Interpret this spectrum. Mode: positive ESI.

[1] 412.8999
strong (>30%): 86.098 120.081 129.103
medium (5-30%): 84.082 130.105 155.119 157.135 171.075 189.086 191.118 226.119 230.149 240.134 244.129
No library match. No formula scored well. Low-mass fragments fit 86.098 C5H12N+, 84.082 C5H10N+. RT 3.7 min.

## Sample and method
Source given for the study: food metagenome
Instrument: maXis
Study design: Untargeted LC-MS/MS foodomics survey of many different foods (plants, meats, fish, teas, nuts) extracted with ethanol. Each sample is a different food item, so the design is a catalogue of food types rather than an intervention.
Sample metadata: method: C18 RP-UHPLC, positive mode, Bruker maXis Impact; setting: food; food type: Fish_NS_as_to_type_raw; extract: ethanol; material: utaka (fish)
Dataset: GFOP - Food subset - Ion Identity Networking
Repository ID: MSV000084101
